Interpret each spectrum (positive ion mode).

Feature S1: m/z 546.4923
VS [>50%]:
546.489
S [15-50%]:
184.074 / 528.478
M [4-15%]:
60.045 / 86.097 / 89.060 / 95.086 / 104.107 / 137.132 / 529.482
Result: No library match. No confident formula. Low-mass fragments fit 137.132 C10H17+, 104.107 C5H14NO+, 95.086 C7H11+, 89.060 C4H9O2+, 86.097 C5H12N+, 60.045 C2H6NO+. Often a marker: 104.107 (choline), 89.060 (polyethylene glycol unit); isomers are possible. Observed at 7.7 min.

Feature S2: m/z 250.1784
VS [>50%]:
250.178 [C13H25NNaO2+ (precursor)]
S [15-50%]:
59.050 [C3H7O+ (C10H18NNaO lost)]
M [4-15%]:
57.071 [C4H9+ (C9H16NNaO2 lost)] / 81.070 [C6H9+ (C7H16NNaO2 lost)] / 95.086 [C7H11+ (C6H14NNaO2 lost)] / 107.086 [C8H11+ (C5H14NNaO2 lost)] / 109.102 [C8H13+ (C5H12NNaO2 lost)] / 117.091 [C6H13O2+ (C7H12NNa lost)] / 121.102 [C9H13+ (C4H12NNaO2 lost)] / 226.898
Result: Ion formula probably C13H25NNaO2+. Another ion of the same compound would help confirm this. Observed at 8.0 min.

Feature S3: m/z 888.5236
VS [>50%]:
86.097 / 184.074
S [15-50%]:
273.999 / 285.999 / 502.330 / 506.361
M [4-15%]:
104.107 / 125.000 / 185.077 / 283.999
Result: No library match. No confident formula. Low-mass fragments fit 104.107 C5H14NO+, 86.097 C5H12N+. Observed at 8.1 min.

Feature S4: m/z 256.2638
VS [>50%]:
256.264 [C16H34NO+ (precursor)]
M [4-15%]:
57.071 [C4H9+ (C12H25NO lost)] / 69.071 [C5H9+ (C11H25NO lost)] / 71.086 [C5H11+ (C11H23NO lost)] / 83.086 [C6H11+ (C10H23NO lost)] / 88.076 [C4H10NO+ (C12H24 lost)] / 95.086 [C7H11+ (C9H23NO lost)] / 140.068 / 195.138 / 233.900
Result: [M+H]+ of C16H33NO; a weak lead is Palmitamide, CCCCCCCCCCCCCCCC(N)=O or something close to it. Class: Fatty Acyls. Observed at 8.2 min.
Candidates for C16H33NO [M+H]+, with the chance of each: Palmitamide, CCCCCCCCCCCCCCCC(N)=O (0.54); something else (0.46)

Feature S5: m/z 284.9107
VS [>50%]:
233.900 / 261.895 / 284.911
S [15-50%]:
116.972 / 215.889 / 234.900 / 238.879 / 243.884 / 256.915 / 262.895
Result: Likely inorganic or metal-containing ion. Observed at 8.3 min.

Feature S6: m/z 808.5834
VS [>50%]:
146.982 [C2H5NaO4P+]
S [15-50%]:
86.097 [C5H12N+] / 625.517
M [4-15%]:
81.071 [C6H9+] / 95.086 [C7H11+] / 184.074 / 603.535 / 626.520 / 749.510 [C41H75NaO8P+ (C3H9N lost)] / 808.583 [C44H84NNaO8P+ (precursor)]
Result: C44H84NNaO8P+; most likely C44H84NO8P as [M+Na]+. No structure assigned. Class: Glycerophospholipids. Observed at 8.3 min.

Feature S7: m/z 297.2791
VS [>50%]:
57.071 [C4H9+] / 69.071 [C5H9+] / 81.071 [C6H9+] / 83.086 [C6H11+] / 95.086 [C7H11+] / 97.102 [C7H13+] / 121.101 [C9H13+ (C10H24O2 lost)] / 135.117 [C10H15+ (C9H22O2 lost)] / 247.242 / 256.263
Result: Tentatively the lipid FA 18:1 methyl ester (C19H36O2, [M+H]+). Observed at 8.3 min.

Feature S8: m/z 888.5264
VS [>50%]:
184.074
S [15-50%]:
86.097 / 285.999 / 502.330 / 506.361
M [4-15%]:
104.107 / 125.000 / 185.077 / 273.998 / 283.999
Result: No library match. No confident formula. Low-mass fragments fit 104.107 C5H14NO+, 86.097 C5H12N+. Observed at 8.4 min.

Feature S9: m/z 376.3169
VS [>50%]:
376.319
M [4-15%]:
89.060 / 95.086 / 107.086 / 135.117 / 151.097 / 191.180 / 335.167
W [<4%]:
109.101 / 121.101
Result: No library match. Formula candidates: C19H42N3O4+ (89% of fragment height). Low-mass fragments fit 135.117 C10H15+, 121.101 C9H13+, 109.101 C8H13+, 107.086 C8H11+, 95.086 C7H11+, 89.060 C4H9O2+. Often a marker: 89.060 (polyethylene glycol unit); isomers are possible. Observed at 8.4 min.

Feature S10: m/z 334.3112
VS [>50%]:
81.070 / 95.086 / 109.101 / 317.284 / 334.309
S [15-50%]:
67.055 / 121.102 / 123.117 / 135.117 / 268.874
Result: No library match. Formula candidates: C22H40NO+ (84% of fragment height). If right, neutral C22H39NO, [M+H]+. If C22H40NO+: peaks explained: 317.284 C22H37O+, 135.117 C10H15+, 123.117 C9H15+, 121.102 C9H13+, 109.101 C8H13+, 95.086 C7H11+, 81.070 C6H9+, 67.055 C5H7+. Observed at 8.6 min.

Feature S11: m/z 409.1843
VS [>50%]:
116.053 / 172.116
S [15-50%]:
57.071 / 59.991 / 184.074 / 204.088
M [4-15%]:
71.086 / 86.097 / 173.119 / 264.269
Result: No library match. No confident formula. Low-mass fragments fit 86.097 C5H12N+, 71.086 C5H11+, 57.071 C4H9+. Observed at 9.0 min.

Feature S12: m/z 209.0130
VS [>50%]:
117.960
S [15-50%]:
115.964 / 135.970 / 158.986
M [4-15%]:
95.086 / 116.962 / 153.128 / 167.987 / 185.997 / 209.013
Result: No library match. No confident formula. Observed at 9.1 min.

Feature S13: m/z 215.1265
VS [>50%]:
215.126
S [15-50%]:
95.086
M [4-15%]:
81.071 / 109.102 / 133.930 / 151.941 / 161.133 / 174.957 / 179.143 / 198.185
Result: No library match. No confident formula. Low-mass fragments fit 161.133 C12H17+, 109.102 C8H13+, 95.086 C7H11+, 81.071 C6H9+. Observed at 9.1 min.

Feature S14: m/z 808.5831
VS [>50%]:
146.982 [C2H5NaO4P+]
S [15-50%]:
86.097 [C5H12N+] / 625.517
M [4-15%]:
81.070 [C6H9+] / 95.086 [C7H11+] / 184.073 / 603.535 / 626.519 / 749.509 [C41H75NaO8P+ (C3H9N lost)] / 808.583 [C44H84NNaO8P+ (precursor)]
Result: C44H84NNaO8P+; most likely C44H84NO8P as [M+Na]+. No structure assigned. Observed at 9.2 min.

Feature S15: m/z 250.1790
VS [>50%]:
59.050 [C3H7O+ (C10H18NNaO lost)] / 250.178 [C13H25NNaO2+ (precursor)]
M [4-15%]:
57.071 [C4H9+ (C9H16NNaO2 lost)] / 81.070 [C6H9+ (C7H16NNaO2 lost)] / 95.086 [C7H11+ (C6H14NNaO2 lost)] / 109.102 [C8H13+ (C5H12NNaO2 lost)] / 117.091 [C6H13O2+ (C7H12NNa lost)] / 124.087 / 125.090
W [<4%]:
135.117 [C10H15+ (C3H10NNaO2 lost)]
Result: Ion formula probably C13H25NNaO2+. Another ion of the same compound would help confirm this. Observed at 9.2 min.

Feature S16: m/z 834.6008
VS [>50%]:
86.097 [C5H12N+] / 146.982 [C2H5NaO4P+] / 184.074
S [15-50%]:
651.531
M [4-15%]:
81.071 [C6H9+] / 95.086 [C7H11+] / 629.552 / 652.532 / 775.524 / 834.598 [C46H86NNaO8P+ (precursor)]
Result: C46H86NNaO8P+; most likely C46H86NO8P as [M+Na]+. No structure assigned. Observed at 9.4 min.

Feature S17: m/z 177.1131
VS [>50%]:
137.082 [C6H9N4+ (C3H4 lost)]
S [15-50%]:
58.066 [C3H8N+ (C6H5N3 lost)] / 95.061 [C5H7N2+ (C4H6N2 lost)] / 110.072 [C5H8N3+ (C4H5N lost)] / 119.049 / 136.087 [C7H10N3+ (C2H3N lost)] / 138.103 [C7H12N3+ (C2HN lost)]
M [4-15%]:
97.040 / 97.077 [C5H9N2+ (C4H4N2 lost)] / 139.098 [C6H11N4+ (C3H2 lost)]
Result: Ion formula probably C9H13N4+. Observed at 9.5 min.

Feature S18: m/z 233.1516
VS [>50%]:
233.152 [C11H17N6+ (precursor)]
S [15-50%]:
109.077 [C6H9N2+ (C5H8N4 lost)] / 110.072 [C5H8N3+ (C6H9N3 lost)] / 124.087 [C6H10N3+ (C5H7N3 lost)] / 136.087 [C7H10N3+ (C4H7N3 lost)] / 150.102 [C8H12N3+ (C3H5N3 lost)] / 151.098 [C7H11N4+ (C4H6N2 lost)] / 175.098 [C9H11N4+ (C2H6N2 lost)] / 190.109 [C9H12N5+ (C2H5N lost)] / 191.129 [C10H15N4+ (CH2N2 lost)]
Result: Ion formula probably C11H17N6+. Another ion of the same compound would help confirm this. Observed at 10.2 min.

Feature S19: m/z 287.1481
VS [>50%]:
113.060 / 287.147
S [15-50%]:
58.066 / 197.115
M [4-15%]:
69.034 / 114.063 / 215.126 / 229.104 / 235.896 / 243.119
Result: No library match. No confident formula. Low-mass fragments fit 113.060 C6H9O2+, 69.034 C4H5O+, 58.066 C3H8N+. Observed at 10.4 min.

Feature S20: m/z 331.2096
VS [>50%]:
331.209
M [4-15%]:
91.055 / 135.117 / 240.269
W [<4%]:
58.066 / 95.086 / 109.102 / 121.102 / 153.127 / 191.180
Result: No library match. No confident formula. Low-mass fragments fit 135.117 C10H15+, 121.102 C9H13+, 109.102 C8H13+, 95.086 C7H11+, 91.055 C7H7+, 58.066 C3H8N+. Often a marker: 91.055 (benzyl or tropylium); isomers are possible. Observed at 10.5 min.

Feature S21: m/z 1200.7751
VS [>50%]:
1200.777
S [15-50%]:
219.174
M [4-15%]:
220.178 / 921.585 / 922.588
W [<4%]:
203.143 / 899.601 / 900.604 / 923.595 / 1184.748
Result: Likely Antioxidant 1010, CC(C)(C)c1cc(CCC(=O)OCC(COC(=O)CCc2cc(C(C)(C)C)c(O)c(C(C)(C)C)c2)(COC(=O)CCc2cc(C(C)(C)C)c(O)c(C(C)(C)C)c2)COC(=O)CCc2cc(C(C)(C)C)c(O)c(C(C)(C)C)c2)cc(C(C)(C)C)c1O (C73H108O12, [M+Na]+). The selected precursor is its M+1 isotope peak. Observed at 10.7 min.

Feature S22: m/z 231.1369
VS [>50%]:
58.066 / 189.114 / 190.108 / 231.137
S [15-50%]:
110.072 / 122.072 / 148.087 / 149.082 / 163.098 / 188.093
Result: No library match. No confident formula. Low-mass fragments fit 148.087 C8H10N3+, 122.072 C6H8N3+, 110.072 C5H8N3+, 58.066 C3H8N+. Often a marker: 110.072 (histidine immonium); isomers are possible. Observed at 11.2 min.

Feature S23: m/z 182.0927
VS [>50%]:
101.035 [C3H5N2O2+ (C5H7N lost)]
S [15-50%]:
81.070 [C6H9+ (C2H3N3O2 lost)] / 95.086 [C7H11+ (CHN3O2 lost)] / 97.077 [C5H9N2+ (C3H3NO2 lost)] / 113.964 / 136.087 [C7H10N3+ (CH2O2 lost)] / 138.103 [C7H12N3+ (CO2 lost)] / 140.082 [C6H10N3O+ (C2H2O lost)] / 141.983 / 182.094 [C8H12N3O2+ (precursor)]
Result: Ion formula probably C8H12N3O2+. The call may need more than this one scan. Observed at 11.6 min.

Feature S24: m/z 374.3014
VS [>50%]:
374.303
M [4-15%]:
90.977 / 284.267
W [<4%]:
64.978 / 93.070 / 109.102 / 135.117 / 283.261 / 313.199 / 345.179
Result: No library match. No confident formula. Low-mass fragments fit 135.117 C10H15+, 109.102 C8H13+, 93.070 C7H9+. Observed at 11.8 min.

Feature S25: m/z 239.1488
VS [>50%]:
89.060 [C4H9O2+ (*CCOCCO)]
S [15-50%]:
133.086 [C6H13O3+ (*CCOCCOCCO)] / 195.123 [C8H19O5+ (C2H4O lost)]
M [4-15%]:
57.071 [C4H9+ (C6H14O6 lost)] / 69.071 [C5H9+ (C5H14O6 lost)] / 81.071 [C6H9+ (C4H14O6 lost)] / 83.086 [C6H11+ (C4H12O6 lost)] / 95.086 [C7H11+ (C3H12O6 lost)] / 109.102 [C8H13+ (C2H10O6 lost)] / 239.148 [C10H23O6+ (precursor)]
Result: Likely pentaethylene glycol, OCCOCCOCCOCCOCCO (C10H22O6, [M+H]+). Class: Organooxygen compounds. Observed at 12.0 min.
Candidates for C10H22O6 [M+H]+, with the chance of each: pentaethylene glycol, OCCOCCOCCOCCOCCO (0.85); something else (0.15)

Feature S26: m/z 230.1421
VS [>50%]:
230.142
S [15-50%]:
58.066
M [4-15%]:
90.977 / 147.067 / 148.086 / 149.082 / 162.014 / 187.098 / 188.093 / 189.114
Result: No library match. No confident formula. Low-mass fragments fit 58.066 C3H8N+. Observed at 12.0 min.

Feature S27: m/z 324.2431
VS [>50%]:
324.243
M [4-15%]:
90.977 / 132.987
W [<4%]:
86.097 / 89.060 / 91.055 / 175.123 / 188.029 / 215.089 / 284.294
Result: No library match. No confident formula. Low-mass fragments fit 91.055 C7H7+, 89.060 C4H9O2+, 86.097 C5H12N+. Often a marker: 91.055 (benzyl or tropylium), 89.060 (polyethylene glycol unit), 86.097 (leucine or isoleucine immonium); isomers are possible. Observed at 12.0 min.

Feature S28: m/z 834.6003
VS [>50%]:
86.097 [C5H12N+] / 146.982 [C2H5NaO4P+]
S [15-50%]:
651.531
M [4-15%]:
81.070 [C6H9+] / 95.086 [C7H11+] / 184.073 / 629.550 / 652.603 / 775.523 / 834.599 [C46H86NNaO8P+ (precursor)]
Result: C46H86NNaO8P+; most likely C46H86NO8P as [M+Na]+. No structure assigned. Observed at 12.1 min.

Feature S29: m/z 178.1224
VS [>50%]:
178.123 [C11H16NO+ (precursor)]
S [15-50%]:
58.066 [C3H8N+ dimethyliminium] / 118.087 / 119.049 [C8H7O+ (*CC(=O)c1ccccc1)]
M [4-15%]:
91.055 [C7H7+ (C4H9NO lost)]
W [<4%]:
120.053 / 136.087 / 137.082 / 155.975 / 162.102
Result: Likely trimethyl(phenacyl)azanium, C[N+](C)(C)CC(=O)c1ccccc1 (C11H16NO, [M]+). Observed at 12.1 min.
Candidates for C11H16NO [M]+, with the chance of each: trimethyl(phenacyl)azanium, C[N+](C)(C)CC(=O)c1ccccc1 (0.72); something else (0.28)

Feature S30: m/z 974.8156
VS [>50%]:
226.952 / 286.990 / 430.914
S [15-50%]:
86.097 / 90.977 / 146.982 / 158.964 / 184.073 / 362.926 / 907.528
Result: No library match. No confident formula. Low-mass fragments fit 86.097 C5H12N+. Observed at 12.1 min.

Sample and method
Acquired on: Q Exactive
Method: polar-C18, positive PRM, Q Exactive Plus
Run type: blank
Data set: Massive UTEP BB Pos PRM 04192019
Accession: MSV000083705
